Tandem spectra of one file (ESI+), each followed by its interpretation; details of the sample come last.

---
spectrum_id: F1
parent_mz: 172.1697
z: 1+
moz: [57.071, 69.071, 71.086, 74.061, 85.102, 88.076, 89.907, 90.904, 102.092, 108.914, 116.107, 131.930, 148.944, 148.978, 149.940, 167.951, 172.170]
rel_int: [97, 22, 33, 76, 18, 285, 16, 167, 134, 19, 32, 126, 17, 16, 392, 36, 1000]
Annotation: C10H22NO+; most likely C10H21NO as [M+H]+. No structure assigned. RT = 4.2 min

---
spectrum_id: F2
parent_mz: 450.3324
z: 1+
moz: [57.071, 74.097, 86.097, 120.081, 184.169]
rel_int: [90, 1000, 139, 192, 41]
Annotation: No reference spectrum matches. Formula: undetermined. Fragments with one fitting formula: 120.081 C8H10N+, 86.097 C5H12N+. RT = 4.2 min

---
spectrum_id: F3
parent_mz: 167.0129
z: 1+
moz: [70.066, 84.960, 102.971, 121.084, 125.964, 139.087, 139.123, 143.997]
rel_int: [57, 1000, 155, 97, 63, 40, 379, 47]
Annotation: Likely inorganic or metal-containing ion. Estimated probability 0.80. RT = 4.2 min

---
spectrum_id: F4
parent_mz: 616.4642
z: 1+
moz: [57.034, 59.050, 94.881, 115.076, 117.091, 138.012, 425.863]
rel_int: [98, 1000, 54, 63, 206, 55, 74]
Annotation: [M+NH4]+ of C30H62O11, probably PPG (10), CC(O)COC(C)COC(C)COC(C)COC(C)COC(C)COC(C)COC(C)COC(C)COC(C)CO. Class: Organooxygen compounds. Estimated probability 0.80. RT = 4.2 min.
Fragment ions: 57.034 = C3H5O+; 59.050 = C3H7O+; 115.076 = C6H11O2+; 117.091 = C6H13O2+
Possible structures for C30H62O11 [M+NH4]+ (probability): PPG (10), CC(O)COC(C)COC(C)COC(C)COC(C)COC(C)COC(C)COC(C)COC(C)COC(C)CO: 80%; CC(O)COC(C)COC(C)COC(C)COC(C)COCC(C)OCC(C)OCC(C)OCC(C)OCC(C)O: 6%; other: 14%

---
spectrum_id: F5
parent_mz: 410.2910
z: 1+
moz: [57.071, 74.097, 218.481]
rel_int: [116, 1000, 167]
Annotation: Ion formula probably C23H40NO5+. Estimated probability 0.78. RT = 4.3 min.
Fragment ions: 57.071 = C4H9+; 74.097 = C4H12N+

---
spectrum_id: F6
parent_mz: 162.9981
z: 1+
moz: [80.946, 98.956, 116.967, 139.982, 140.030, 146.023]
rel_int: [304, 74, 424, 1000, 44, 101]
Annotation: Likely inorganic or metal-containing ion. Estimated probability 0.80. RT = 4.3 min

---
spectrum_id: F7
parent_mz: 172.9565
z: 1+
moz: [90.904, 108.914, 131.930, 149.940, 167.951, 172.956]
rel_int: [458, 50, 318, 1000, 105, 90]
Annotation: Likely inorganic or metal-containing ion. Estimated probability 0.80. RT = 4.3 min

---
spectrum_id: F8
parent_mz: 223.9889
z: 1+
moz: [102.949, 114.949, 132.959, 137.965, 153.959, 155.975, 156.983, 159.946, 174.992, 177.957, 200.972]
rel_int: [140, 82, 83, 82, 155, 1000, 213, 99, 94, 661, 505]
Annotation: Likely inorganic or metal-containing ion. Estimated probability 0.80. RT = 4.4 min

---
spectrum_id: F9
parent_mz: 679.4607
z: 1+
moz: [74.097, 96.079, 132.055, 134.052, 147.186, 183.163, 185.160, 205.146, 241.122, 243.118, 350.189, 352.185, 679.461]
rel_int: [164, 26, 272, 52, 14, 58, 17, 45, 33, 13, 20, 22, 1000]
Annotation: Composition C33H68NaO12+; not identified further. This ion alone may not settle the call. RT = 4.4 min

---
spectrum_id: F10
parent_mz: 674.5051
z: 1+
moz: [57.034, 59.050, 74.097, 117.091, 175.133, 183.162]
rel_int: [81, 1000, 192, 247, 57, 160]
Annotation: [M+NH4]+ of C33H68O12, probably PPG (11), CC(O)COC(C)COC(C)COC(C)COC(C)COC(C)COC(C)COC(C)COC(C)COC(C)COC(C)CO. Class: Organooxygen compounds. Estimated probability 0.88. RT = 4.4 min.
Fragment ions: 57.034 = C3H5O+; 59.050 = C3H7O+; 117.091 = C6H13O2+; 175.133 = C9H19O3+
Possible structures for C33H68O12 [M+NH4]+ (probability): PPG (11), CC(O)COC(C)COC(C)COC(C)COC(C)COC(C)COC(C)COC(C)COC(C)COC(C)COC(C)CO: 88%; other: 12%

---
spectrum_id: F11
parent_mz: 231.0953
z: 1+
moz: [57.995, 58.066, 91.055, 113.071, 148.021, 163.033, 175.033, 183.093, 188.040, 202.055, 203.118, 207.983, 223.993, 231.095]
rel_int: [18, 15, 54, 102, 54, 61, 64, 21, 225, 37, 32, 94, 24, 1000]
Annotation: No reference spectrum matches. Formula: undetermined. Neutral losses: C4H8 to 175.033, C5H8 to 163.033. Fragments with one fitting formula: 91.055 C7H7+. RT = 4.5 min

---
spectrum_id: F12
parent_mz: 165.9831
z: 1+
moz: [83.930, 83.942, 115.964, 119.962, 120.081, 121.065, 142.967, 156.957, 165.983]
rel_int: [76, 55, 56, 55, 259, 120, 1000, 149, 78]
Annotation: Likely inorganic or metal-containing ion. Estimated probability 0.80. RT = 4.5 min

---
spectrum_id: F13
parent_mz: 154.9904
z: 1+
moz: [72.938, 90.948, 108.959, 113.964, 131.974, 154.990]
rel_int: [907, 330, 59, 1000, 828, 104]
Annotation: Likely inorganic or metal-containing ion. Estimated probability 0.80. RT = 4.6 min

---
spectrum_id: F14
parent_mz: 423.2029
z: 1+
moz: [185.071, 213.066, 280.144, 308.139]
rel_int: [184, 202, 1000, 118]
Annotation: Tentatively CC(C)CC(NC(=O)c1cc2c(cn1)[nH]c1ccccc12)C(=O)N1CCCC1C(=O)O or a related isomer (C23H26N4O4, [M+H]+). Class: Carboxylic acids and derivatives. Estimated probability 0.65. RT = 4.6 min.
Fragment ions: 185.071 = C11H9N2O+; 213.066 = C12H9N2O2+; 280.144 = C17H18N3O+; 308.139 = C18H18N3O2+
Possible structures for C23H26N4O4 [M+H]+ (probability): CC(C)CC(NC(=O)c1cc2c(cn1)[nH]c1ccccc12)C(=O)N1CCCC1C(=O)O: 65%; CCC(C)C(NC(=O)c1cc2c(cn1)[nH]c1ccccc12)C(=O)N1CCCC1C(=O)O: 6%; other: 29%

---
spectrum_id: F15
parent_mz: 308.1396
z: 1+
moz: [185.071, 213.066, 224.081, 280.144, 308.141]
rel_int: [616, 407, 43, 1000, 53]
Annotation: [M+H-H2O]+ of C18H19N3O3; probably CC(C)CC(NC(=O)c1cc2c(cn1)[nH]c1ccccc12)C(=O)O or a near isomer. Estimated probability 0.72. RT = 4.6 min.
Fragment ions: 185.071 = C11H9N2O+; 213.066 = C12H9N2O2+ (loss of C6H9N); 224.081 = C13H10N3O+ (loss of C5H8O); 280.144 = C17H18N3O+ (loss of CO); 308.141 = C18H18N3O2+ precursor
Possible structures for C18H19N3O3 [M+H-H2O]+ (probability): CC(C)CC(NC(=O)c1cc2c(cn1)[nH]c1ccccc12)C(=O)O: 72%; CCC(C)C(NC(=O)c1cc2c(cn1)[nH]c1ccccc12)C(=O)O: 5%; other: 23%

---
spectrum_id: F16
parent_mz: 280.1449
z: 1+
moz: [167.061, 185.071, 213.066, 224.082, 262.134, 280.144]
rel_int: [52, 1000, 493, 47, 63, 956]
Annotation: C17H18N3O+; most likely C17H17N3O as [M+H]+. No structure assigned. Estimated probability 0.85. RT = 4.6 min.
Fragment ions: 167.061 = C11H7N2+; 185.071 = C11H9N2O+ (loss of C6H9N); 224.082 = C13H10N3O+ (loss of C4H8); 262.134 = C17H16N3+ (loss of H2O); 280.144 = C17H18N3O+ precursor

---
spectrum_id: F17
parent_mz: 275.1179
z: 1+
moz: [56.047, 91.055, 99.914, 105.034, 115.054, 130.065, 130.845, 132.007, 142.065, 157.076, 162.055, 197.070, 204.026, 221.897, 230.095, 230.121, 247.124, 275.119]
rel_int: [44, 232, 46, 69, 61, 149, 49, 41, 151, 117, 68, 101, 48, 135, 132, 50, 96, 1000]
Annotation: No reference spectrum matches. Formula: undetermined. Neutral losses: CO to 247.124, C6H6 to 197.070. Fragments with one fitting formula: 130.065 C9H8N+, 115.054 C9H7+. RT = 4.6 min

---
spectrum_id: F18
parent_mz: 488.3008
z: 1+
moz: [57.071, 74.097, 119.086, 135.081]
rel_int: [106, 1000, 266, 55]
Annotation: Ion formula probably C28H42NO6+. This scan alone may not settle the call. Estimated probability 0.73. RT = 4.6 min.
Fragment ions: 57.071 = C4H9+; 74.097 = C4H12N+; 119.086 = C9H11+; 135.081 = C9H11O+

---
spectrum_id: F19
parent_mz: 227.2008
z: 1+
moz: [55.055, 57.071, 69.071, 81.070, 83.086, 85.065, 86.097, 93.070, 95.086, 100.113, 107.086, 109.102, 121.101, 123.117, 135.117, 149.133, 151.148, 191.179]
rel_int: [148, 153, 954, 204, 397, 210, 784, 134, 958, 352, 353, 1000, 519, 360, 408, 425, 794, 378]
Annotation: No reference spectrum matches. Formula: undetermined. Neutral losses: 2 H2O to 191.179. Fragments with one fitting formula: 151.148 C11H19+, 123.117 C9H15+, 109.102 C8H13+, 95.086 C7H11+, 85.065 C5H9O+, 83.086 C6H11+, 81.070 C6H9+. RT = 4.6 min

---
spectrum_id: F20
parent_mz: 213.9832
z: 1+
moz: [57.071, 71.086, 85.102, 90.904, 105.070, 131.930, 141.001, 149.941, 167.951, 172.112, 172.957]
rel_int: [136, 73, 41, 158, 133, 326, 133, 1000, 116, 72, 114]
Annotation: Likely inorganic or metal-containing ion. Estimated probability 0.80. RT = 4.6 min

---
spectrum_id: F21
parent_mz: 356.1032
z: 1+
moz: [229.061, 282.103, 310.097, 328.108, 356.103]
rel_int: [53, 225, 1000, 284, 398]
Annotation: [M+H]+ of C21H13N3O3, probably Pityriacitrin B, O=C(O)c1cc2c([nH]c3ccccc32)c(C(=O)c2c[nH]c3ccccc23)n1. Class: Harmala alkaloids. Estimated probability 0.74. RT = 4.7 min.
Fragment ions: 229.061 = C12H9N2O3+; 282.103 = C19H12N3+ (loss of C2H2O3); 310.097 = C20H12N3O+ (loss of CH2O2); 328.108 = C20H14N3O2+ (loss of CO); 356.103 = C21H14N3O3+ precursor
Possible structures for C21H13N3O3 [M+H]+ (probability): Pityriacitrin B, O=C(O)c1cc2c([nH]c3ccccc32)c(C(=O)c2c[nH]c3ccccc23)n1: 74%; other: 26%

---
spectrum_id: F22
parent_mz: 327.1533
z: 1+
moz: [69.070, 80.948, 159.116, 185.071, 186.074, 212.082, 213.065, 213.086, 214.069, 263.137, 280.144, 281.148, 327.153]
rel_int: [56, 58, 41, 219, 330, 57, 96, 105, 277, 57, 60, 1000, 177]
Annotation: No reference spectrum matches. Formula: undetermined. Neutral losses: CH2O2 to 281.148. Fragments with one fitting formula: 69.070 C5H9+. RT = 4.7 min

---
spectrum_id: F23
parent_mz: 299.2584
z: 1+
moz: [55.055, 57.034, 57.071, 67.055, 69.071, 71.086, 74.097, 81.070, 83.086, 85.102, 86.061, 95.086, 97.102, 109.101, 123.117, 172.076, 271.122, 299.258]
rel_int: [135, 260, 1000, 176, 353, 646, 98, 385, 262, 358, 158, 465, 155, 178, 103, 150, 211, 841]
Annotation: A weak lead: MG 15:0, C18H36O4, [M+H-H2O]+. Estimated probability 0.52. RT = 4.8 min.
Fragment ions: 55.055 = C4H7+; 57.034 = C3H5O+; 57.071 = C4H9+; 67.055 = C5H7+; 69.071 = C5H9+; 71.086 = C5H11+; 81.070 = C6H9+; 83.086 = C6H11+; 85.102 = C6H13+; 95.086 = C7H11+; 97.102 = C7H13+; 109.101 = C8H13+; 123.117 = C9H15+; 299.258 = C18H35O3+ precursor

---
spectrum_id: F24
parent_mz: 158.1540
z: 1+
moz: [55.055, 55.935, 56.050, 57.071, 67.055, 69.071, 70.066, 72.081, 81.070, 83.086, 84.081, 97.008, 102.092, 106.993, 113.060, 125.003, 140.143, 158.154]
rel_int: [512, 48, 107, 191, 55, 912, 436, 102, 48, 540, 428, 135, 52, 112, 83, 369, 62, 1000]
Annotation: C9H20NO+; most likely C9H19NO as [M+H]+. No structure assigned. Estimated probability 0.76. RT = 4.8 min.
Fragment ions: 55.055 = C4H7+; 56.050 = C3H6N+; 57.071 = C4H9+; 67.055 = C5H7+ (loss of C4H13NO); 69.071 = C5H9+ (loss of C4H11NO); 70.066 = C4H8N+ (loss of C5H12O); 72.081 = C4H10N+ (loss of C5H10O); 81.070 = C6H9+ (loss of C3H11NO); 83.086 = C6H11+ (loss of C3H9NO); 84.081 = C5H10N+ (loss of C4H10O); 102.092 = C5H12NO+ (loss of C4H8); 140.143 = C9H18N+ (loss of H2O); 158.154 = C9H20NO+ precursor

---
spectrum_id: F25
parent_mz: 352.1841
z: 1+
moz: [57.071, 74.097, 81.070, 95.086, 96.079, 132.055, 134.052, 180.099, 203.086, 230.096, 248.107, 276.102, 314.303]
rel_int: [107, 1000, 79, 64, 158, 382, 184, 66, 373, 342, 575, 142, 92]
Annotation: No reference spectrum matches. Formula: undetermined. Fragments with one fitting formula: 95.086 C7H11+, 81.070 C6H9+. RT = 4.8 min

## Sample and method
Sample origin: Bacillus subtilis
Treatment: sulfamethoxazole
Dataset: ChemProp2-Xenobiotic Metabolism
Repository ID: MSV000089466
